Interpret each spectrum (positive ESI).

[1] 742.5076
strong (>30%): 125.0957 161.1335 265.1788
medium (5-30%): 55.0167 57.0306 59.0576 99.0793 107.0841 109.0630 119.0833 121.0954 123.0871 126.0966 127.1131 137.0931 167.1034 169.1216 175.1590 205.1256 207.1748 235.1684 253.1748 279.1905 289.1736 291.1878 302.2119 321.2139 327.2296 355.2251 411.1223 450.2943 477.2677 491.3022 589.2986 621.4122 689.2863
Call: Tentative composition C40H72NO11+. Confidence 0.89. Observed at 2.8 min.
Peak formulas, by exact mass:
  55.0167 C3H3O+
  99.0793 C6H11O+
  107.0841 C8H11+
  109.0630 C7H9O+
  125.0957 C8H13O+
  161.1335 C12H17+
  169.1216 C10H17O2+
  207.1748 C14H23O+
  235.1684 C15H23O2+
  265.1788 C16H25O3+
  302.2119 C19H28NO2+
  327.2296 C22H31O2+
  355.2251 C23H31O3+
  477.2677 C23H41O10+

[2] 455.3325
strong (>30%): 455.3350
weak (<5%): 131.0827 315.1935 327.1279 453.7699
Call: Tentative composition C24H48NaO6+. A better scan would help confirm this. Observed at 2.9 min.

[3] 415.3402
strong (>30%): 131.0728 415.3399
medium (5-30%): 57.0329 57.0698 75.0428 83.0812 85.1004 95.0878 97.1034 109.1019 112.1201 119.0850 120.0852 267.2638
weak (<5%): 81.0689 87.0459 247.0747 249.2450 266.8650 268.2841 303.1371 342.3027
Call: Ion formula C24H47O5+; adduct and structure open. A better scan would help confirm this. Observed at 2.9 min.

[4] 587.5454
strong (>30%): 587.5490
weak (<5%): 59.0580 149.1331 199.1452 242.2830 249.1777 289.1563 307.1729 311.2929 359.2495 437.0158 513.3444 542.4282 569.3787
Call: Ion formula C36H72N2NaO2+; adduct and structure open. Another ion of the same compound would help confirm this. Observed at 2.9 min.

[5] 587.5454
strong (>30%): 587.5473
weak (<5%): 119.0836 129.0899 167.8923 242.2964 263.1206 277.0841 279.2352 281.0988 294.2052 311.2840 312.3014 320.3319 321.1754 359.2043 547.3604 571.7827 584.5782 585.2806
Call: Ion formula C36H72N2NaO2+; adduct and structure open. Another ion of the same compound would help confirm this. Observed at 2.9 min.

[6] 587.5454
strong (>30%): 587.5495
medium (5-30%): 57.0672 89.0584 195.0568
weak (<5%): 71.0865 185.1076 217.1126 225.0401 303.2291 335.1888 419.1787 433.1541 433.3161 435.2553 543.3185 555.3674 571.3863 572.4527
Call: Ion formula C36H72N2NaO2+; adduct and structure open. Another ion of the same compound would help confirm this. Observed at 2.9 min.

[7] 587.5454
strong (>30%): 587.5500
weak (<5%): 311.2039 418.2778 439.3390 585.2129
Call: Ion formula C36H72N2NaO2+; adduct and structure open. Another ion of the same compound would help confirm this. Observed at 2.9 min.

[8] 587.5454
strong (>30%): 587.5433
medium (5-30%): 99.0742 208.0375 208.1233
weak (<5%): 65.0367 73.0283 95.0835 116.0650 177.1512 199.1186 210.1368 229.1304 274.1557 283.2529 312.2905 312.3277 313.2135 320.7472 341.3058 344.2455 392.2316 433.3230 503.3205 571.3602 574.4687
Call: Tentative composition C36H72N2NaO2+. Another ion of the same compound would help confirm this. Observed at 2.9 min.

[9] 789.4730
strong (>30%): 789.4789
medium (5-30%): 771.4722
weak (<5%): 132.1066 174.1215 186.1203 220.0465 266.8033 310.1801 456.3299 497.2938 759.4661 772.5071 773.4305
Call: Precursor loses CH2O to 759.4661. Small ions: 174.1215 C7H16N3O2+. Observed at 3.0 min.

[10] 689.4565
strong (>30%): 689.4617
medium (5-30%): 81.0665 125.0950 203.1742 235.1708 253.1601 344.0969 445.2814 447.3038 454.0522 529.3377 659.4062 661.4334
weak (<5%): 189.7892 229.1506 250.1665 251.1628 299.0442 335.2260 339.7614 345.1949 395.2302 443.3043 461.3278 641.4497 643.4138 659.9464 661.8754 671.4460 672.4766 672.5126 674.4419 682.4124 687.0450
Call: Tentative composition C40H65O9+. A better scan would help confirm this. Observed at 3.0 min.

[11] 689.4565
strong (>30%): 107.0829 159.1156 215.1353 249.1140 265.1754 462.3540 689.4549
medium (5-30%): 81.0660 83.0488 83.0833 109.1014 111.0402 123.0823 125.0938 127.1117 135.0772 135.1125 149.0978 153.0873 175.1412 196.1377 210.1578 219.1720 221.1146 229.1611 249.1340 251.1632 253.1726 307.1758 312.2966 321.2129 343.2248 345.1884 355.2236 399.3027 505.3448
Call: Tentative composition C40H65O9+. A better scan would help confirm this. Some main peaks are unassigned, so the spectrum may be mixed. Observed at 3.0 min.

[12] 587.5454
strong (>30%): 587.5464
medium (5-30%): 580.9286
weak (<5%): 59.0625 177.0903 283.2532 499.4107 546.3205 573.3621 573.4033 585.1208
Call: Tentative composition C36H72N2NaO2+. Another ion of the same compound would help confirm this. Observed at 3.0 min.

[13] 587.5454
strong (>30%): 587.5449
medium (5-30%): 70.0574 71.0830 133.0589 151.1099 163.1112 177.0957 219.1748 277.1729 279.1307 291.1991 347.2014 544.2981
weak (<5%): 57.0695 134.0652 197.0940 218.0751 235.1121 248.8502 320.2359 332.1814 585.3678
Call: Tentative composition C36H72N2NaO2+. Another ion of the same compound would help confirm this. Observed at 3.0 min.

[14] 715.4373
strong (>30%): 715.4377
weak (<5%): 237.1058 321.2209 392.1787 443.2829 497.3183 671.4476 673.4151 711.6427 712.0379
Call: Tentatively COC1CC(CC2CCC(C)C(C(C)C(=O)O)O2)OC2(OC(C)(C3CCC(C)(C4OC(C5OC(=O)C(C)CC5C)CC4C)O3)CC2C)C1C (C39H64O10, [M+Na]+). Confidence 0.65. Observed at 3.0 min.
Peak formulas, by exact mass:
  443.2829 C20H43O10+
  497.3183 C29H46NaO5+
  671.4476 C38H64NaO8+ loss of CO2
  715.4377 C39H64NaO10+ precursor
Possible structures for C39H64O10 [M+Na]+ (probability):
  COC1CC(CC2CCC(C)C(C(C)C(=O)O)O2)OC2(OC(C)(C3CCC(C)(C4OC(C5OC(=O)C(C)CC5C)CC4C)O3)CC2C)C1C 0.65
  other 0.35

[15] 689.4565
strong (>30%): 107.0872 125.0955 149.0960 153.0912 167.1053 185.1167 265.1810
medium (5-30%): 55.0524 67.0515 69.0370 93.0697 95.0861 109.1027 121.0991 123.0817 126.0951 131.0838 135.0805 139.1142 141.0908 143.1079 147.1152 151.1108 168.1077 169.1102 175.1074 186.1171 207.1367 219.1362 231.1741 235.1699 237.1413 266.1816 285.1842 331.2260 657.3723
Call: Tentative composition C40H65O9+. Confidence 0.87. Observed at 3.1 min.
Peak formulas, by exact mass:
  55.0524 C4H7+
  93.0697 C7H9+
  95.0861 C7H11+
  123.0817 C8H11O+
  125.0955 C8H13O+
  131.0838 C10H11+
  135.0805 C9H11O+
  141.0908 C8H13O2+
  147.1152 C11H15+
  149.0960 C10H13O+
  151.1108 C10H15O+
  153.0912 C9H13O2+
  167.1053 C10H15O2+
  185.1167 C10H17O3+
  207.1367 C13H19O2+
  219.1362 C14H19O2+
  231.1741 C16H23O+
  235.1699 C15H23O2+
  265.1810 C16H25O3+
  285.1842 C19H25O2+
  331.2260 C21H31O3+

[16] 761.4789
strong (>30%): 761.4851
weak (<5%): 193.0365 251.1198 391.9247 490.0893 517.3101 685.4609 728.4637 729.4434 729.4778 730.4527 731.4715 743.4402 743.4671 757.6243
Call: Ion formula C41H70NaO11+; adduct and structure open. Another ion of the same compound would help confirm this. Observed at 3.1 min.

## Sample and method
Organism: Antarctic bacteria
Instrument: Agilent QTOF
Title: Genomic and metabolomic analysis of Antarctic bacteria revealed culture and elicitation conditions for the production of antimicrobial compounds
